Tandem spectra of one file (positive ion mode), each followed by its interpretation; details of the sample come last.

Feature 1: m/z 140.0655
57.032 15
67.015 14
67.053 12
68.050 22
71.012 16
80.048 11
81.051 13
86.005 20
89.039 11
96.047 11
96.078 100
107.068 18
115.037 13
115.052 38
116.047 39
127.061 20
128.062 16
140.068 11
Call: Small ions: 107.068 C4H11O3+. No confident formula. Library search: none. It comes off at 1.6 min.

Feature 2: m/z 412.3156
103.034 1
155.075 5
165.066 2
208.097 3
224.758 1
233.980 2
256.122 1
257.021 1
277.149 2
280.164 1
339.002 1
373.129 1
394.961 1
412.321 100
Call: Tentative composition C27H42NO2+. This scan alone may not settle the call. It comes off at 1.6 min.

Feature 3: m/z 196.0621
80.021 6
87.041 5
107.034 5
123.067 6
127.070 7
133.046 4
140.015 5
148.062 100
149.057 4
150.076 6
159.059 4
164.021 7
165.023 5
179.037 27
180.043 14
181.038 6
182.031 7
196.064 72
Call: Precursor loses NH3 to 179.037. Formula candidates: C9H11ClN3+, score 0.51. Top candidate: [M+H]+ of C9H10ClN3. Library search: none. It comes off at 1.7 min.

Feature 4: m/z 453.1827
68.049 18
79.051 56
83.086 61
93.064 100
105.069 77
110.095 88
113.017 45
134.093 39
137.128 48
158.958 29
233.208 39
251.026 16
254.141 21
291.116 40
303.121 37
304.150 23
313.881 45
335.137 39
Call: Small ions: 83.086 C6H11+. Formula candidates: C25H29N2O4S+, score 0.11. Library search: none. It comes off at 1.7 min.

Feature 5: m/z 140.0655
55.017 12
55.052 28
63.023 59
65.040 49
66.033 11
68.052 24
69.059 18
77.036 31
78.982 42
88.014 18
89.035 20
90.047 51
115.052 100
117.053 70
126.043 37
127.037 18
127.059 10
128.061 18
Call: Small ions: 65.040 C5H5+. No confident formula. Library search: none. It comes off at 1.6 min.

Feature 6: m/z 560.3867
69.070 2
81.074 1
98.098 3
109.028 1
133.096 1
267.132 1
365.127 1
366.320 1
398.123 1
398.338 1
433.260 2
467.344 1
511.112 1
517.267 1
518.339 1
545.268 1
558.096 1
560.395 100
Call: Tentative composition C33H54NO6+. This scan alone may not settle the call. It comes off at 1.5 min.

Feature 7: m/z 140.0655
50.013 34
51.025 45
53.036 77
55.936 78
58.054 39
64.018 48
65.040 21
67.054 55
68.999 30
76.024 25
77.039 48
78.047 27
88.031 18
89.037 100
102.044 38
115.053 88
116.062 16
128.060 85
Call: Small ions: 67.054 C5H7+, 65.040 C5H5+. No confident formula. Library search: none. It comes off at 1.5 min.

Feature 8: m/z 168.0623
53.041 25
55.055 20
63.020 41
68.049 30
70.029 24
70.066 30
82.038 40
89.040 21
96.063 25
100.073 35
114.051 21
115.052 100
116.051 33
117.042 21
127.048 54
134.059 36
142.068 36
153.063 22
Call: Tentative composition C6H11NNaO3+. This scan alone may not settle the call. Some main peaks are unassigned, so the spectrum may be mixed. It comes off at 1.6 min.

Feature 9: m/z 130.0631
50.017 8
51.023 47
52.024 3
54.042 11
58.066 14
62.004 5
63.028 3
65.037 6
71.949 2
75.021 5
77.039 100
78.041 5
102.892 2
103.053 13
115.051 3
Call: Precursor loses HCN to 103.053. Small ions: 77.039 C6H5+, 58.066 C3H8N+. No confident formula. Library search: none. It comes off at 1.4 min.

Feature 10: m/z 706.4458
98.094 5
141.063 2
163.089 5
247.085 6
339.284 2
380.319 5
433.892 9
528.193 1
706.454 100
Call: Tentative composition C39H64NO10+. This scan alone may not settle the call. It comes off at 1.5 min.

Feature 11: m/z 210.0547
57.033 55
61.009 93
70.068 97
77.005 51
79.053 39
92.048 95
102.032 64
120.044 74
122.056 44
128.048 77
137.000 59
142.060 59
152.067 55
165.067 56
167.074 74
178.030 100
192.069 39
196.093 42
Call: Small ions: 57.033 C3H5O+. No confident formula. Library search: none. It comes off at 1.6 min.

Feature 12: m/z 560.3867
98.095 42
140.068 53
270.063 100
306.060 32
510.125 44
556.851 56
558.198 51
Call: Tentative composition C33H54NO6+. This scan alone may not settle the call. It comes off at 1.5 min.

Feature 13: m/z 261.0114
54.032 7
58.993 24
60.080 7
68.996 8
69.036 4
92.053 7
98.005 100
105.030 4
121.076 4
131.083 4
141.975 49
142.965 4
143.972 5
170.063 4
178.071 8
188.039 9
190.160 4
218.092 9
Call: Small ions: 60.080 C3H10N+, 54.032 C3H4N+. No confident formula. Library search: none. It comes off at 1.7 min.

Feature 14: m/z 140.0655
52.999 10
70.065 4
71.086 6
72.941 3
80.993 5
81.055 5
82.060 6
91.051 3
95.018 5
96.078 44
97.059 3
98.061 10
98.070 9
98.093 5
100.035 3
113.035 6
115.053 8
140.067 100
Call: Precursor loses C3H9N to 80.993. No confident formula. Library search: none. It comes off at 1.5 min.

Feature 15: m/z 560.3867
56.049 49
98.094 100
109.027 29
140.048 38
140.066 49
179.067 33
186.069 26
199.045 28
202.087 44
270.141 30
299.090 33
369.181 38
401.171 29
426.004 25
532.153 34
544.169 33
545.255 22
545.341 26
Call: Ion formula C33H54NO6+; adduct and structure open. This scan alone may not settle the call. It comes off at 1.5 min.

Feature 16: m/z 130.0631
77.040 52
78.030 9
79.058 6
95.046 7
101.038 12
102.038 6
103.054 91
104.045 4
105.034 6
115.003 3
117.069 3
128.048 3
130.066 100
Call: Small ions: 101.038 C8H5+. No confident formula. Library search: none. It comes off at 1.4 min.

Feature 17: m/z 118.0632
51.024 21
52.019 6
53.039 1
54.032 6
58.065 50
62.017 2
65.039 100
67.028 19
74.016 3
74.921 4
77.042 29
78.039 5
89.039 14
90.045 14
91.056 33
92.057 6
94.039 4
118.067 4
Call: Small ions: 89.039 C7H5+, 65.039 C5H5+, 52.019 C3H2N+, 51.024 C4H3+. No confident formula. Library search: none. It comes off at 1.5 min.

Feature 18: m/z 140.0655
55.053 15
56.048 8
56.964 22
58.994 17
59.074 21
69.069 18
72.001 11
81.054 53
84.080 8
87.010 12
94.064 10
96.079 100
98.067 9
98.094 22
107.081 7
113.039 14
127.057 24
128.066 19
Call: Small ions: 69.069 C5H9+, 56.048 C3H6N+, 55.053 C4H7+. No confident formula. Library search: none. It comes off at 1.5 min.

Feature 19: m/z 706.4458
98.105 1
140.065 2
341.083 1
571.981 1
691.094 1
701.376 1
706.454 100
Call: Ion formula C39H64NO10+; adduct and structure open. This scan alone may not settle the call. It comes off at 1.5 min.

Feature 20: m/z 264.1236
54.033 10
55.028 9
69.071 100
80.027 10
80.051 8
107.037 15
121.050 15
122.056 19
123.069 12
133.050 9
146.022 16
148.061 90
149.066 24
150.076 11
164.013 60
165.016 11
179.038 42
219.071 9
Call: Small ions: 69.071 C5H9+, 55.028 C2H3N2+, 54.033 C3H4N+. No confident formula. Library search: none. It comes off at 1.7 min.

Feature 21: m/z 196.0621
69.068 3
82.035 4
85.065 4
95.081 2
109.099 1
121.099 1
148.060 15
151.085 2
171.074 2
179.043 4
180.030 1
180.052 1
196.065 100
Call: Precursor loses CH4S to 148.060. Small ions: 69.068 C5H9+. Formula candidates: C6H14NO4S+, score 0.09. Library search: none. It comes off at 1.7 min.

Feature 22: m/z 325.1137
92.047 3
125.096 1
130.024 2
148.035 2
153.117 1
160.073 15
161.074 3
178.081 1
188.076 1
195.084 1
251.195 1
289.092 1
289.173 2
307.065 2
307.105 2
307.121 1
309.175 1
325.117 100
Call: Tentative composition C18H17N2O4+. This scan alone may not settle the call. It comes off at 1.6 min.

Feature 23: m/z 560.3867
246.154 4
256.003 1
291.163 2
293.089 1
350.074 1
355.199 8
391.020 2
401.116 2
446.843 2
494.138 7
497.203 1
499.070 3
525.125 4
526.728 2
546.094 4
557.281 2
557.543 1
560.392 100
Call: Tentative composition C33H54NO6+. This scan alone may not settle the call. It comes off at 1.5 min.

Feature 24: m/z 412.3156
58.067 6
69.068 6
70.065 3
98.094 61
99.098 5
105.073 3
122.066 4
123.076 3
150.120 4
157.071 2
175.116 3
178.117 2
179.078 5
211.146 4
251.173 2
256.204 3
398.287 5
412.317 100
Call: Tentative composition C27H42NO2+. This scan alone may not settle the call. It comes off at 1.6 min.

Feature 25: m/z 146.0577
51.022 27
53.002 6 C3HO+ (C4H8NNa lost)
63.024 8 C5H3+ (C2H6NNaO lost)
65.039 48 C5H5+ (C2H4NNaO lost)
66.044 8
74.040 7
75.025 10
77.038 46 C6H5+ (CH4NNaO lost)
78.041 9
79.052 10
90.042 11
91.054 100 C7H7+ (H2NNaO lost)
92.054 7
101.040 6
102.031 13 C5H5NNa+ (C2H4O lost)
117.059 39
118.068 9
119.073 6
Call: Tentative composition C7H9NNaO+. This scan alone may not settle the call. It comes off at 1.5 min.

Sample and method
Sample origin: Antarctic bacteria
Acquired on: Agilent QTOF
Preparation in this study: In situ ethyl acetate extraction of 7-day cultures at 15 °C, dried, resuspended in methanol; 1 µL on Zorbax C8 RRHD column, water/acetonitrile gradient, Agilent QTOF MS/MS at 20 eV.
Sample metadata: medium: M1; treatment: sodium nitroprusside (SNP)
Study: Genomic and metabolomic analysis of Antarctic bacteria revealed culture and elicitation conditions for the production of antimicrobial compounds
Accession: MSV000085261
